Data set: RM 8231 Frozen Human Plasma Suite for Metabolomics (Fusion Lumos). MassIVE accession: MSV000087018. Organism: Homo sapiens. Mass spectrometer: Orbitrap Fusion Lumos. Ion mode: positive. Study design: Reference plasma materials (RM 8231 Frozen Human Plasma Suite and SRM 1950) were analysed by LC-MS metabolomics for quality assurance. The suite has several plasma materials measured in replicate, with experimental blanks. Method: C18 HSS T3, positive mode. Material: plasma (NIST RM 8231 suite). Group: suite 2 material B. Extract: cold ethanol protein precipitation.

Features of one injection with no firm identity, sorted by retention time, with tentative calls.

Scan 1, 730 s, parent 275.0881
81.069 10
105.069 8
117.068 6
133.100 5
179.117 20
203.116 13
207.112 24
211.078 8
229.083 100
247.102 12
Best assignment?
Low-mass fragments fit 133.100 C10H13+, 105.069 C8H9+, 81.069 C6H9+.

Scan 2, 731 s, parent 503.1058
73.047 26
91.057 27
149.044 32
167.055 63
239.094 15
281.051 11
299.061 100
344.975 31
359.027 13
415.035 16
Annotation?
Low-mass fragments fit 167.055 C6H7N4O2+, 149.044 C6H5N4O+.

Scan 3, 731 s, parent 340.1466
57.033 22 C3H5O+
57.069 65 C4H9+
71.085 41 C5H11+
73.046 71
81.069 13 C6H9+
85.101 22 C6H13+
91.057 100 C4H11S+
95.085 22 C7H11+
253.078 13 C15H13N2S+
254.081 44
Best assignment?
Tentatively Quetiapine Hydroxy Impurity, OCCN1CCN(C2=Nc3ccccc3Sc3ccccc32)CC1 (C19H21N3OS, [M+H]+). Class: Benzothiazepines. This scan alone may not settle the call.
Possible structures for C19H21N3OS [M+H]+ (probability): 0.64 Quetiapine Hydroxy Impurity, OCCN1CCN(C2=Nc3ccccc3Sc3ccccc32)CC1; 0.03 [CH2-][S+]1C2=C(C=C=C2)C(N2CCN(CCO)CC2)=Nc2ccccc21 (in silico); 0.33 other

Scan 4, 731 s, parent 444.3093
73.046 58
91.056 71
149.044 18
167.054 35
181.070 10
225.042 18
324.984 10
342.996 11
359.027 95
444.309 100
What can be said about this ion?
Likely siloxane background ion.

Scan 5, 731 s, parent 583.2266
100.075 34 C5H10NO+
164.919 18
180.101 9 C10H14NO2+
196.075 16 C13H10NO+
222.090 48 C15H12NO+
224.127 35 C12H18NO3+
283.143 23 C17H19N2O2+
297.121 9 C17H17N2O3+
407.195 100
583.231 22 precursor
Best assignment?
Likely formula C30H34N2O10 ([M+H]+, ion C30H35N2O10+).
Possible structures for C30H34N2O10 [M+H]+ (probability): 0.30 COc1ccccc1OCCNCC(COc1cccc2[nH]c3ccccc3c12)OC1OC(C(=O)O)C(O)C(O)C1O; 0.24 COc1ccccc1OCCN(CC(O)COc1cccc2[nH]c3ccccc3c12)C1OC(C(=O)O)C(O)C(O)C1O; 0.04 COc1ccccc1OCCNCC(O)COc1cccc2c1c1ccccc1n2C1OC(C(=O)O)C(O)C(O)C1O (in silico); 0.03 COc1ccccc1OCCNCC(COC1OC(C(=O)O)C(O)C(O)C1O)Oc1cccc2[nH]c3ccccc3c12; 0.39 other

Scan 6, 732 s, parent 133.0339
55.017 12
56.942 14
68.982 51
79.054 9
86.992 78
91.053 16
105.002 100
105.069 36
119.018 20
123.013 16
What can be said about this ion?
Probably not a sample metabolite as such: magnesium adduct ion, MgC3H9O4+.

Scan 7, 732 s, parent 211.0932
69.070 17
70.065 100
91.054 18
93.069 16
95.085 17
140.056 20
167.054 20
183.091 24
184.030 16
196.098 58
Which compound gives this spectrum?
Low-mass fragments fit 95.085 C7H11+, 70.065 C4H8N+, 69.070 C5H9+. Often a marker: 70.065 (proline immonium); isomers are possible.

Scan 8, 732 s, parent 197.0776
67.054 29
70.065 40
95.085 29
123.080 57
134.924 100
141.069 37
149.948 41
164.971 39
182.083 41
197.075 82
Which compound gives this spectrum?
Low-mass fragments fit 95.085 C7H11+, 67.054 C5H7+.

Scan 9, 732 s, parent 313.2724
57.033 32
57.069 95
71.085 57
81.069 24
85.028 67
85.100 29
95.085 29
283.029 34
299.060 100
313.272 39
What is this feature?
Low-mass fragments fit 95.085 C7H11+, 85.100 C6H13+, 85.028 C4H5O2+, 81.069 C6H9+, 71.085 C5H11+, 57.069 C4H9+, 57.033 C3H5O+.

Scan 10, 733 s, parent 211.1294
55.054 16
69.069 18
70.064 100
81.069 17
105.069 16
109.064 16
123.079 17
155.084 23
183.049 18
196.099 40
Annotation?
Low-mass fragments fit 69.069 C5H9+, 55.054 C4H7+.

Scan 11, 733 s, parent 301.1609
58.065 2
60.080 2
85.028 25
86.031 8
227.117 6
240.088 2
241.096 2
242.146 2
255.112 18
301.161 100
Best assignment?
Low-mass fragments fit 85.028 C4H5O2+, 60.080 C3H10N+, 58.065 C3H8N+. Often a marker: 85.028 (the acylcarnitine marker); isomers are possible.

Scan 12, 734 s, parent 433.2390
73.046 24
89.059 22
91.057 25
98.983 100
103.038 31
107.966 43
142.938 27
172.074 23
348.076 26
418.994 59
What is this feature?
Low-mass fragments fit 103.038 C4H7O3+, 89.059 C4H9O2+. Often a marker: 89.059 (polyethylene glycol unit); isomers are possible.

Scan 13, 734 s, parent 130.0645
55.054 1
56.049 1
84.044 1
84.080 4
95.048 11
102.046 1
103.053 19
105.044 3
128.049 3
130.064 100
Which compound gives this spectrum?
Composition C9H8N+; not identified further.

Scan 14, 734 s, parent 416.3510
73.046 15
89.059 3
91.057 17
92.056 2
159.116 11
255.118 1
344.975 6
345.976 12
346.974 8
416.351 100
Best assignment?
Low-mass fragments fit 159.116 C12H15+, 89.059 C4H9O2+. Often a marker: 89.059 (polyethylene glycol unit); isomers are possible.

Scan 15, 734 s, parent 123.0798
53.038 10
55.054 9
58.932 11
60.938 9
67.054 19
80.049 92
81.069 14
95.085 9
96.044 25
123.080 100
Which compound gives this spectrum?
Composition C8H11O+; not identified further. This scan alone may not settle the call.

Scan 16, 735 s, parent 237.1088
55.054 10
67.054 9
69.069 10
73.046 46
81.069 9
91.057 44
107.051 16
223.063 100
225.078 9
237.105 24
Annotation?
Likely siloxane background ion.

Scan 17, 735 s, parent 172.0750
55.017 100 C3H3O+
56.049 23 C3H6N+
67.054 20 C5H7+
91.054 23 C7H7+
103.053 21 C8H7+
118.064 22 C8H8N+
130.064 43 C9H8N+
145.075 44
157.063 21
172.074 38 precursor
What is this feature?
Likely formula C11H9NO ([M+H]+, ion C11H10NO+).
Possible structures (probability): 0.08 Indole-3-propionic acid, O=C(O)CCc1c[nH]c2ccccc12 as [M+H-H2O]+; 0.05 1-indol-1-ylprop-2-en-1-one, C=CC(=O)n1ccc2ccccc21 as [M+H]+; 0.05 1-(1H-indol-3-yl)prop-2-en-1-one, C=CC(=O)c1c[nH]c2ccccc12 as [M+H]+; 0.82 other

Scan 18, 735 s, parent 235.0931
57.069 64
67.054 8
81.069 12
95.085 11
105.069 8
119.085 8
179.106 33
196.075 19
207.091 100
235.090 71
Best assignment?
Low-mass fragments fit 119.085 C9H11+, 105.069 C8H9+, 95.085 C7H11+, 81.069 C6H9+, 67.054 C5H7+, 57.069 C4H9+.

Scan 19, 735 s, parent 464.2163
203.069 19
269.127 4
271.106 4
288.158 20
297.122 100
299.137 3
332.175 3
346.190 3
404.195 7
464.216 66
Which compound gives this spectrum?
Likely formula C26H29N3O5 ([M+H]+, ion C26H30N3O5+).

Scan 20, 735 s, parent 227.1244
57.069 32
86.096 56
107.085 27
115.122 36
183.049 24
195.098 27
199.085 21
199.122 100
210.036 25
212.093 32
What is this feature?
Precursor loses CH4O to 195.098. Low-mass fragments fit 115.122 C6H15N2+, 86.096 C5H12N+, 57.069 C4H9+. Often a marker: 86.096 (leucine or isoleucine immonium); isomers are possible.

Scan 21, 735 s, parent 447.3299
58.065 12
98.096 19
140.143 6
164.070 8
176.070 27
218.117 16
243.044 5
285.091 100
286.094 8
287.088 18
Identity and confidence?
Low-mass fragments fit 140.143 C9H18N+, 98.096 C6H12N+, 58.065 C3H8N+.

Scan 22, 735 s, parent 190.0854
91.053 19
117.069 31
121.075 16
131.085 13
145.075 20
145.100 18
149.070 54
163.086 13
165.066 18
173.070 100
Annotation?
Best ion formula, uncertain: C11H12NO2+. Some main peaks are unassigned, so the spectrum may be mixed.

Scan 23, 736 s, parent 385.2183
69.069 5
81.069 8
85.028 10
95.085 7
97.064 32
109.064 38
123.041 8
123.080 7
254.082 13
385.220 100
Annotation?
Low-mass fragments fit 123.080 C8H11O+, 109.064 C7H9O+, 97.064 C6H9O+, 95.085 C7H11+, 85.028 C4H5O2+, 81.069 C6H9+, 69.069 C5H9+.

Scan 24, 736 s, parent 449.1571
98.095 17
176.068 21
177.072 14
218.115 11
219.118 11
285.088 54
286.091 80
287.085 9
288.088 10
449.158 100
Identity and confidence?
Composition C23H28Cl2N3O2+; not identified further. What was isolated is the M+1 isotope of that ion.

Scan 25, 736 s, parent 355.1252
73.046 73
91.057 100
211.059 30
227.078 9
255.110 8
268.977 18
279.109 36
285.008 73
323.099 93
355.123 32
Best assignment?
Best ion formula, uncertain: C17H20N2NaO5+. Another ion of the same compound would help confirm this. Some main peaks are unassigned, so the spectrum may be mixed.

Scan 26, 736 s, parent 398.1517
60.080 11 C3H10N+
85.027 27 C4H5O2+
172.095 11 C8H14NO3+
212.031 7
221.105 24 C15H13N2+
221.151 7
253.077 19 C15H13N2S+
254.080 22 C15H12NO3+
255.074 100 C14H11N2O3+
281.090 22 C16H13N2O3+
Best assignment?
Tentatively O=C(O)COCCN1CCN(C2=Nc3ccccc3Sc3ccccc32)CC1 (C21H23N3O3S, [M+H]+). Class: Benzothiazepines.
Possible structures for C21H23N3O3S [M+H]+ (probability): 0.62 O=C(O)COCCN1CCN(C2=Nc3ccccc3Sc3ccccc32)CC1; 0.38 other

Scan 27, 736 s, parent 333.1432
85.028 47 C4H5O2+
136.075 34 C8H10NO+
148.075 35 C9H10NO+
174.091 65 C11H12NO+
188.070 28 C11H10NO2+
191.081 100 C10H11N2O2+
215.117 39
216.101 38
231.112 27
333.138 34 precursor
What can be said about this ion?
Likely formula C17H20N2O5 ([M+H]+, ion C17H21N2O5+).

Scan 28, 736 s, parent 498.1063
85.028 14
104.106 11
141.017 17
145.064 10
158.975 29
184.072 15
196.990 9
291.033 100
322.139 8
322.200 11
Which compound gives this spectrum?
Low-mass fragments fit 141.017 C6H5O4+, 104.106 C5H14NO+, 85.028 C4H5O2+.

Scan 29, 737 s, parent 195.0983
91.054 100 C7H7+
110.070 5
115.053 14
117.069 29 C9H9+
138.065 26
139.075 6 C8H11O2+
165.069 9
166.075 7
167.070 12
167.085 22
What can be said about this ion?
Best ion formula, uncertain: C9H16NaO3+. Possibly formed in the source.

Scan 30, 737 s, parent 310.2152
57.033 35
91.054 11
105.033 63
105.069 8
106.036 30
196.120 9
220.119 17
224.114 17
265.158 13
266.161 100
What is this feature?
Composition C21H28NO+; not identified further. Some main peaks are unassigned, so the spectrum may be mixed.
